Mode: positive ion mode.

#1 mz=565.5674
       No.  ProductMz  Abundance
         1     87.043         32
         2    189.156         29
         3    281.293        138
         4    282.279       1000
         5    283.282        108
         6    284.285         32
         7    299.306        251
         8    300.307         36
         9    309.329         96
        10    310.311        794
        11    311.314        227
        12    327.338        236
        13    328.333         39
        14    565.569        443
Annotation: [M+H]+ of C36H72N2O2; probably N-[2-(hexadecanoylamino)ethyl]octadecanamide, CCCCCCCCCCCCCCCCCC(=O)NCCNC(=O)CCCCCCCCCCCCCCC or a near isomer. Confidence 0.72. tR 518 s.
Chance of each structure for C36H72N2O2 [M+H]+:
  N-[2-(hexadecanoylamino)ethyl]octadecanamide, CCCCCCCCCCCCCCCCCC(=O)NCCNC(=O)CCCCCCCCCCCCCCC, p=0.72
  not listed, p=0.28
Peak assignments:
  281.293 = C18H37N2+
  282.279 = C18H36NO+
  299.306 = C18H39N2O+
  310.311 = C20H40NO+
  327.338 = C20H43N2O+
  565.569 = C36H73N2O2+ (precursor)

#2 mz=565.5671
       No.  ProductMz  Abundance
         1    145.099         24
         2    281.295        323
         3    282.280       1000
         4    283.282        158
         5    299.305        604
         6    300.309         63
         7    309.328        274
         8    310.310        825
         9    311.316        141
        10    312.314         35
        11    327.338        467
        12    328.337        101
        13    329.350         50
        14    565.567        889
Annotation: [M+H]+ of C36H72N2O2; probably N-[2-(hexadecanoylamino)ethyl]octadecanamide, CCCCCCCCCCCCCCCCCC(=O)NCCNC(=O)CCCCCCCCCCCCCCC or a near isomer. Confidence 0.72. tR 518 s.
Chance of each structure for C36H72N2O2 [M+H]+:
  N-[2-(hexadecanoylamino)ethyl]octadecanamide, CCCCCCCCCCCCCCCCCC(=O)NCCNC(=O)CCCCCCCCCCCCCCC, p=0.72
  not listed, p=0.28
Peak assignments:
  281.295 = C18H37N2+
  282.280 = C18H36NO+
  299.305 = C18H39N2O+
  309.328 = C20H41N2+
  310.310 = C20H40NO+
  327.338 = C20H43N2O+
  565.567 = C36H73N2O2+ (precursor)

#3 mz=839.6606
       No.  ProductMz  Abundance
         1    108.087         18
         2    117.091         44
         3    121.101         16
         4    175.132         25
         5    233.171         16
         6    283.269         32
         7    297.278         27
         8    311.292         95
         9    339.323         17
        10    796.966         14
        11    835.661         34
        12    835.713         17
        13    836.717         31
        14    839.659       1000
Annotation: Unknown. tR 518 s.

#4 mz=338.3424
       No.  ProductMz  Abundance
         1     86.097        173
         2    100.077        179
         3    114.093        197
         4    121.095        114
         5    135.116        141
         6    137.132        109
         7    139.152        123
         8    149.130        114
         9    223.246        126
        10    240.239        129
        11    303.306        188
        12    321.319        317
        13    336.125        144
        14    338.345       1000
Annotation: Mass differences fit H2O + NH3 to 303.306. tR 522 s.

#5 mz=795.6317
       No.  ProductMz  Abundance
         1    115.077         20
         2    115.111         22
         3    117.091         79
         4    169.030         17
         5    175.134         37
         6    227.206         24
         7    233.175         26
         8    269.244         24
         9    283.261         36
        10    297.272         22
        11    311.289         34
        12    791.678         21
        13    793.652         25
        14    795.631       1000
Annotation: Unknown. tR 539 s.

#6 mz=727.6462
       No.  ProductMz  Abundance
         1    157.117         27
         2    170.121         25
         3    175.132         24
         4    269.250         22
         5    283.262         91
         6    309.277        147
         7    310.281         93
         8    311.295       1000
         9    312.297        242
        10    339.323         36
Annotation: Best ion formula, uncertain: C44H87O7+. Confidence 0.78. tR 548 s.
Peak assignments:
  283.262 = C18H35O2+
  309.277 = C20H37O2+
  311.295 = C20H39O2+

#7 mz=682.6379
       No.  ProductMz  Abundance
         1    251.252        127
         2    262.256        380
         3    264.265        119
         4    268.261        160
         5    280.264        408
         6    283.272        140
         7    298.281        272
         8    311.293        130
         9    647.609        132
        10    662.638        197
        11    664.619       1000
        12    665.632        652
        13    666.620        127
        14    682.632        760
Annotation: Best ion formula, uncertain: C42H84NO5+. tR 552 s.

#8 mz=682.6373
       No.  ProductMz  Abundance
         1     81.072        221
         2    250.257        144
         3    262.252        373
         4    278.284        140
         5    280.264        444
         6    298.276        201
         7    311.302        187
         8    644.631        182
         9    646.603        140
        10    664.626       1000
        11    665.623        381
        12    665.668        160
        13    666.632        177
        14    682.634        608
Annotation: Best ion formula, uncertain: C42H84NO5+. tR 553 s.

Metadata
Acquired on: maXis
Run type: blank
Method: RP C18 LC-MS/MS positive, maXis qTOF
Study: AMG 500 antibiotics 09222016
Accession: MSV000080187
